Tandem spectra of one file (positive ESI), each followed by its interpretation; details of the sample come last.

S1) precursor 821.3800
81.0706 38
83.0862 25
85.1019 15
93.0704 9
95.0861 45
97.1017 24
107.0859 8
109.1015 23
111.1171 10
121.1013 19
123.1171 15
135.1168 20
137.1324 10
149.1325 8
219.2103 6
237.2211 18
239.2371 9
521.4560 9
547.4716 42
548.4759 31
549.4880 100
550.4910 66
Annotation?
Small ions: 123.1171 C9H15+, 121.1013 C9H13+, 109.1015 C8H13+, 97.1017 C7H13+, 95.0861 C7H11+, 85.1019 C6H13+, 83.0862 C6H11+, 81.0706 C6H9+. Elutes at 1822 s.

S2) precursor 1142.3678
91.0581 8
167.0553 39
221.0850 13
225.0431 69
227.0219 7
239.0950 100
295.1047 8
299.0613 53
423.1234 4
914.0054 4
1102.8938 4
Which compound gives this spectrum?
Reads as siloxane background ion. Elutes at 1803 s.

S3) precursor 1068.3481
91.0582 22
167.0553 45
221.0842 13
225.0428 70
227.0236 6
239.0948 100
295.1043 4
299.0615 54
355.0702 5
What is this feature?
Reads as siloxane background ion. Elutes at 1758 s.

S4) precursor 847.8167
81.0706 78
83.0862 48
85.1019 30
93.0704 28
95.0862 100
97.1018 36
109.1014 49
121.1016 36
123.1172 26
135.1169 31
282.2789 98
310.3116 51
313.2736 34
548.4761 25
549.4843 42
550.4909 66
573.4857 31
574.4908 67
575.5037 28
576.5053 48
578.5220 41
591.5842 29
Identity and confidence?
Small ions: 135.1169 C10H15+, 121.1016 C9H13+, 109.1014 C8H13+, 97.1018 C7H13+, 95.0862 C7H11+, 85.1019 C6H13+, 83.0862 C6H11+, 81.0706 C6H9+. Elutes at 1862 s.

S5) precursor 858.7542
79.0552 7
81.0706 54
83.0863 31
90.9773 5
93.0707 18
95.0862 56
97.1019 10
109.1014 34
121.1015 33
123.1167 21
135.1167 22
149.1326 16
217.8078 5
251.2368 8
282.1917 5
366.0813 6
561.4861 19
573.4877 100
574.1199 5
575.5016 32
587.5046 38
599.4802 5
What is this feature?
Fragments: 587.5046 C38H67O4+, 109.1014 C8H13+, 95.0862 C7H11+, 81.0706 C6H9+. Composition C54H100NO6+; not identified further. Likely class: Glycerolipids. Elutes at 1791 s.

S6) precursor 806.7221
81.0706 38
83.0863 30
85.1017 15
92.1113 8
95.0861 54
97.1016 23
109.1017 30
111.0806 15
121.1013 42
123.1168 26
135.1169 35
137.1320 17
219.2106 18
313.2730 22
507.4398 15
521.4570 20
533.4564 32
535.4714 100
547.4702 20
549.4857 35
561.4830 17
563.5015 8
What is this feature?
Composition C50H96NO6+; not identified further. Likely class: Glycerolipids. Elutes at 1811 s.

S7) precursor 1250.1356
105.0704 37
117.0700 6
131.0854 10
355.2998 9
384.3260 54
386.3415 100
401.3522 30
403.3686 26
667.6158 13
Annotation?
Small ions: 117.0700 C9H9+, 105.0704 C8H9+. Elutes at 1753 s.

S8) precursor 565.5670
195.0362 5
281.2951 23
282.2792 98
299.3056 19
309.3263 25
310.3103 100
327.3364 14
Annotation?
Composition C36H73N2O2+; not identified further. Elutes at 1865 s.

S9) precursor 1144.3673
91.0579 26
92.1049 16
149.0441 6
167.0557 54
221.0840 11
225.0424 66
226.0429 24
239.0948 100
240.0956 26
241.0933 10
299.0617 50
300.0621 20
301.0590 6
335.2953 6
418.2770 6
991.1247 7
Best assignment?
Reads as siloxane background ion. Elutes at 1803 s.

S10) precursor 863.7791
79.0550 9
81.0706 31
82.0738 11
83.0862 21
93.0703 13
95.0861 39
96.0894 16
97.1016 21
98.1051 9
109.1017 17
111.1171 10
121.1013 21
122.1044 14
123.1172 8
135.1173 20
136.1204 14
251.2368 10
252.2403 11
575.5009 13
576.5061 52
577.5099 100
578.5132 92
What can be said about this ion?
Tentative composition C53H103N2O6+. Another ion of the same compound would help confirm this. Elutes at 1841 s.

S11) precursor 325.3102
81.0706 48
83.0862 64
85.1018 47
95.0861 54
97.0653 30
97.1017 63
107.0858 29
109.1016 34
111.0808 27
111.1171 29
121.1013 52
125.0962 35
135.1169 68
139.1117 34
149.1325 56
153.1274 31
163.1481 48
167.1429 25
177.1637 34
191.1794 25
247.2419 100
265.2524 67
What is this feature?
Small ions: 125.0962 C8H13O+, 121.1013 C9H13+, 109.1016 C8H13+, 97.1017 C7H13+, 95.0861 C7H11+, 85.1018 C6H13+, 83.0862 C6H11+, 81.0706 C6H9+. Elutes at 1791 s.

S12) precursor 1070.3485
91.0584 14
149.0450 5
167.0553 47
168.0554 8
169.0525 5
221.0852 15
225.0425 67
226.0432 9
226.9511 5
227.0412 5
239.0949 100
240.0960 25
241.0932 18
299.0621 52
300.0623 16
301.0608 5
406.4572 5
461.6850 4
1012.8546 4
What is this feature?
Reads as siloxane background ion. Elutes at 1757 s.

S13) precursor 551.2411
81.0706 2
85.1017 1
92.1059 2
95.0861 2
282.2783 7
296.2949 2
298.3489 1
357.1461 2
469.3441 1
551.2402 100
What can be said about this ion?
Small ions: 95.0861 C7H11+, 85.1017 C6H13+, 81.0706 C6H9+. Elutes at 1794 s.

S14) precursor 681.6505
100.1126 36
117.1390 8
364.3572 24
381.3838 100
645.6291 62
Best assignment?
Composition C42H85N2O4+; not identified further. Elutes at 1778 s.

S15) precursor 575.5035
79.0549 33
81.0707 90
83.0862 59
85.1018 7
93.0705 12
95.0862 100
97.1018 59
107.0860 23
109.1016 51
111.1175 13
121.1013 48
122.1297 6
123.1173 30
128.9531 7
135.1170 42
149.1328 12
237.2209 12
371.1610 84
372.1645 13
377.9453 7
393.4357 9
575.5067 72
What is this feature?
Likely formula C37H68O5 ([M+H-H2O]+, ion C37H67O4+). Elutes at 1769 s.

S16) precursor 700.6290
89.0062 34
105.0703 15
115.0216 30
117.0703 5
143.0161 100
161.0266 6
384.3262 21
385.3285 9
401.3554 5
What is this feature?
Small ions: 117.0703 C9H9+, 105.0703 C8H9+. Elutes at 1863 s.

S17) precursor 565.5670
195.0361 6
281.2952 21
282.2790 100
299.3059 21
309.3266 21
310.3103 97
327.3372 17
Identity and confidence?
Composition C36H73N2O2+; not identified further. Elutes at 1792 s.

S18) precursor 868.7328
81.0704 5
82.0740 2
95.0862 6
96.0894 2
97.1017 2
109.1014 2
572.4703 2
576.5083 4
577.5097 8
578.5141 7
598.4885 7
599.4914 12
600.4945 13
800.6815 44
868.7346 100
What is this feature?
Small ions: 109.1014 C8H13+, 97.1017 C7H13+, 95.0862 C7H11+, 81.0704 C6H9+. Elutes at 1833 s.

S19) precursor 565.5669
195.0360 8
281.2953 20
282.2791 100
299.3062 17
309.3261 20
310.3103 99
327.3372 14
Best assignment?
Composition C36H73N2O2+; not identified further. Elutes at 1819 s.

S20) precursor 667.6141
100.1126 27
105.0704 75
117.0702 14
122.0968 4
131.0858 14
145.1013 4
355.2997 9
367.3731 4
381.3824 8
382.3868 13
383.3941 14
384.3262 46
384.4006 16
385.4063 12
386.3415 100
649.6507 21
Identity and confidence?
Small ions: 131.0858 C10H11+, 117.0702 C9H9+, 105.0704 C8H9+, 100.1126 C6H14N+. Elutes at 1786 s.

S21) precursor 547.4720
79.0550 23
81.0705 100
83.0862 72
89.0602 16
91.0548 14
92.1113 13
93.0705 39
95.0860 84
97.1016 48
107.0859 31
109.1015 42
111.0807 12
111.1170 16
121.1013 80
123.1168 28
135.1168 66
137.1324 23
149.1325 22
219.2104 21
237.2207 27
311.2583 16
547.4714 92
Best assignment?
Fragment formulas: 121.1013 C9H13+, 95.0860 C7H11+, 83.0862 C6H11+, 81.0705 C6H9+. Tentative composition C35H63O4+. Elutes at 1830 s.

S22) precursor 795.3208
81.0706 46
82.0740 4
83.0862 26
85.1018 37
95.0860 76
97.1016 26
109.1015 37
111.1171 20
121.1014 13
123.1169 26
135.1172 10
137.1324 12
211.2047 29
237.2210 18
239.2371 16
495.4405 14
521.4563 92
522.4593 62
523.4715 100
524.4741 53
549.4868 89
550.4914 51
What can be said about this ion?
Small ions: 123.1169 C9H15+, 111.1171 C8H15+, 109.1015 C8H13+, 97.1016 C7H13+, 95.0860 C7H11+, 85.1018 C6H13+, 83.0862 C6H11+, 81.0706 C6H9+. Elutes at 1829 s.

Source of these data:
Species: Homo sapiens
Mass spectrometer: Exactive (Thermo Scientific)
Preparation in this study: Lipids extracted from cells, resuspended in chloroform/methanol 2:1; Ultimate 3000 UHPLC, Accucore C18 reverse phase column, Q Exactive Orbitrap, positive ESI, m/z 250-1800.
Sample: treatment: palmitate; material: hepatoma cells; strain: HepG2; extract: chloroform/methanol
Data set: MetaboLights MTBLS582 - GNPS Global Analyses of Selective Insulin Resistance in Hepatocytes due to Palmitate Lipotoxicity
